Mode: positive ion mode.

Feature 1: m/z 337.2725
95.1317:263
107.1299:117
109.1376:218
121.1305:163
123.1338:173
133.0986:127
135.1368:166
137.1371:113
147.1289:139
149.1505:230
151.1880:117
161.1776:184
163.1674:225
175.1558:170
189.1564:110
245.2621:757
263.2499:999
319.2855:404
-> Best ion formula, uncertain: C21H37O3+. A better scan would help confirm this. Elutes at 22.5 min.

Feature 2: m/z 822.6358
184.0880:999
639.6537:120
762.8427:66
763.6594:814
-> Ion C48H89NO7P+, likely [M+H]+ of C48H88NO7P; structure open. A better scan would help confirm this. Confidence 0.75. Elutes at 21.7 min.

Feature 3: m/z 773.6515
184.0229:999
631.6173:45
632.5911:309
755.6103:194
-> Composition C44H90N2O6P+; not identified further. A better scan would help confirm this. Elutes at 22.5 min.

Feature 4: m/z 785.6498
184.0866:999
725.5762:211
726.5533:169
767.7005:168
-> Composition C45H90N2O6P+; not identified further. A better scan would help confirm this. Elutes at 22.0 min.

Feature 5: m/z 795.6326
146.9818:170 C2H5NaO4P+
572.5764:30
612.5684:999
613.5726:305
736.5616:359 C41H80NNaO6P+ (C3H9N lost)
737.5651:121
-> Ion C44H89N2NaO6P+, likely [M+Na]+ of C44H89N2O6P; structure open. Class: Sphingolipids. Confidence 0.78. Elutes at 22.7 min.

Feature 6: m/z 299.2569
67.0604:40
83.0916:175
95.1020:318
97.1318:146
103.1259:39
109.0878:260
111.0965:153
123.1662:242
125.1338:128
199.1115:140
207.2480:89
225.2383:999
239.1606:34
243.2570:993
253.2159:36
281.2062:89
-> Best ion formula, uncertain: C18H35O3+. A better scan would help confirm this. Elutes at 22.8 min.

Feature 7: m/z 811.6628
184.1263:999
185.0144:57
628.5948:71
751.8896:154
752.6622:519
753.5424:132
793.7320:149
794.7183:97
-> Best ion formula, uncertain: C47H92N2O6P+. A better scan would help confirm this. Elutes at 22.2 min.

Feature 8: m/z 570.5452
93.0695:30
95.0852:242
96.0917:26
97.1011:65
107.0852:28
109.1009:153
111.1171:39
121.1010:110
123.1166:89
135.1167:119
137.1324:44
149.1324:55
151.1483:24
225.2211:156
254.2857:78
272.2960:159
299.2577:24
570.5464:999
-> Small ions: 151.1483 C11H19+, 149.1324 C11H17+, 137.1324 C10H17+, 135.1167 C10H15+, 123.1166 C9H15+, 121.1010 C9H13+, 111.1171 C8H15+, 109.1009 C8H13+, 107.0852 C8H11+, 97.1011 C7H13+, 95.0852 C7H11+, 93.0695 C7H9+. Formula: undetermined. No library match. Elutes at 22.7 min.

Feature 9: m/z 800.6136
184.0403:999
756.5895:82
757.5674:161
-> Best ion formula, uncertain: C45H87NO8P+. A better scan would help confirm this. Elutes at 21.7 min.

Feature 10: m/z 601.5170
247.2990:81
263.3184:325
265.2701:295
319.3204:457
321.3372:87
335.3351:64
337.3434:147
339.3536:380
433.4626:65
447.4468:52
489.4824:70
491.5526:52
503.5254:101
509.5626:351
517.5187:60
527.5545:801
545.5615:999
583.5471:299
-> Best ion formula, uncertain: C39H69O4+. A better scan would help confirm this. Elutes at 22.5 min.

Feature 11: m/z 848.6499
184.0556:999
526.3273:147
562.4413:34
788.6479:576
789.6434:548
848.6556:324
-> Best ion formula, uncertain: C50H91NO7P+. A better scan would help confirm this. Elutes at 22.8 min.

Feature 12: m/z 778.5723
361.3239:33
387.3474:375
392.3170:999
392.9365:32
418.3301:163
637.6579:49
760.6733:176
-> Best ion formula, uncertain: C45H81NO7P+. A better scan would help confirm this. Elutes at 22.0 min.

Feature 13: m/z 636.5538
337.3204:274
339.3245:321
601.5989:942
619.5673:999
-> Likely inorganic or metal-containing ion. Confidence 0.80. Elutes at 22.5 min.

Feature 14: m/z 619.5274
95.0852:345 C7H11+
97.1008:215 C7H13+
109.1009:304 C8H13+
111.1165:126 C8H15+
121.1010:212 C9H13+
123.1166:202 C9H15+
133.1009:124 C10H13+
135.1166:200 C10H15+
137.1324:112 C10H17+
147.1166:120 C11H15+
149.1323:138 C11H17+
161.1323:123 C12H17+
263.2365:116 C18H31O+
509.4703:112 C36H61O+ (C3H10O4 lost)
527.4816:774 C36H63O2+ (C3H8O3 lost)
545.4921:753 C36H65O3+ (C3H6O2 lost)
601.5182:536 C39H69O4+ (H2O lost)
619.5284:999 precursor
-> Ion C39H71O5+, likely [M+H]+ of C39H70O5; structure open. Confidence 0.85. Elutes at 22.6 min.

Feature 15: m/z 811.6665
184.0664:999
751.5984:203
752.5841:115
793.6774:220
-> Best ion formula, uncertain: C47H92N2O6P+. A better scan would help confirm this. Elutes at 22.5 min.

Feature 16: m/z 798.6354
184.0506:999 C12H8O2+•
655.7563:39
656.6973:118
657.6309:368 C41H86O3P+ (C5H3NO4 lost)
738.6339:106
739.6986:151
769.4014:33
-> Composition C46H89NO7P+; not identified further. A better scan would help confirm this. Confidence 0.98. Elutes at 22.5 min.

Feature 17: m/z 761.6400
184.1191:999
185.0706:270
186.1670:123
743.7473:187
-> Best ion formula, uncertain: C43H88N2O6P+. The selected precursor is its M+2 isotope peak. Elutes at 22.1 min.

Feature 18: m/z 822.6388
124.9997:30
146.9818:106
184.0732:999 C5H15NO4P+
638.5842:160 C43H76NO2+ (C5H13O5P lost)
639.5876:909 C47H75+ (CH14NO7P lost)
762.5781:37
763.5799:357
822.6502:42
-> A weak lead: PC O-40:5, C48H88NO7P, [M+H]+. Confidence 0.56. Elutes at 22.8 min.

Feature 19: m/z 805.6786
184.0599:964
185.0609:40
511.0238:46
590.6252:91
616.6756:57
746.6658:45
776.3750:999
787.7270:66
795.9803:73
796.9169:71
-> Best ion formula, uncertain: C45H94N2O7P+. A better scan would help confirm this. Elutes at 22.7 min.

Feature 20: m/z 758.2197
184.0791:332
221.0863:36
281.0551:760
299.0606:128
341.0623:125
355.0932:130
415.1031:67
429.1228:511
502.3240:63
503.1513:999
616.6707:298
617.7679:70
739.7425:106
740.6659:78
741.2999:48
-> Likely siloxane background ion. A better scan would help confirm this. Confidence 0.93. Elutes at 22.9 min.

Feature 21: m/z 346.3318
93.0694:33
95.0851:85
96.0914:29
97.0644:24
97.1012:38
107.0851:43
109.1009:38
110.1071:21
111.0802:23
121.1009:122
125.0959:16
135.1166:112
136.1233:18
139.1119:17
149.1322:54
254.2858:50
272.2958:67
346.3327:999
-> Small ions: 139.1119 C9H15O+, 135.1166 C10H15+, 125.0959 C8H13O+, 121.1009 C9H13+, 111.0802 C7H11O+, 109.1009 C8H13+, 107.0851 C8H11+, 97.1012 C7H13+, 97.0644 C6H9O+, 95.0851 C7H11+, 93.0694 C7H9+. Formula candidates: C20H44NO3+, score 0.19. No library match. Elutes at 22.8 min.

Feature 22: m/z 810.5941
146.9817:999 C2H5NaO4P+
184.0731:334
467.2528:56 C23H41NaO6P+
605.5497:472 C39H73O4+
606.5537:119
627.5309:753
628.5355:188
751.5232:241 C41H77NaO8P+ (C3H9N lost)
752.5286:67
810.5978:98 precursor
-> Composition C44H86NNaO8P+; not identified further. A better scan would help confirm this. Confidence 0.92. Elutes at 22.1 min.

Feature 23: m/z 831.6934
184.0356:999 C4H11NO5P+
813.7535:93
-> Probably SM 42:1;O3, C47H95N2O7P, as [M+H]+. A better scan would help confirm this. Confidence 0.73. Elutes at 22.6 min.

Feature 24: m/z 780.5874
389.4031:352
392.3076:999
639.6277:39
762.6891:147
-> Best ion formula, uncertain: C45H83NO7P+. Confidence 0.74. Elutes at 22.8 min.

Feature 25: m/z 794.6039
184.0759:908 C12H10NO+
526.3397:95
653.5979:112 C41H82O3P+ (C5H3NO4 lost)
734.5804:546 C44H81NO5P+ (C2H4O2 lost)
735.5829:999
-> Best ion formula, uncertain: C46H85NO7P+. Class: Glycerophospholipids. Confidence 0.85. Elutes at 21.7 min.

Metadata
Sample origin: Homo sapiens
Mass spectrometer: LTQ Velos ETD
Preparation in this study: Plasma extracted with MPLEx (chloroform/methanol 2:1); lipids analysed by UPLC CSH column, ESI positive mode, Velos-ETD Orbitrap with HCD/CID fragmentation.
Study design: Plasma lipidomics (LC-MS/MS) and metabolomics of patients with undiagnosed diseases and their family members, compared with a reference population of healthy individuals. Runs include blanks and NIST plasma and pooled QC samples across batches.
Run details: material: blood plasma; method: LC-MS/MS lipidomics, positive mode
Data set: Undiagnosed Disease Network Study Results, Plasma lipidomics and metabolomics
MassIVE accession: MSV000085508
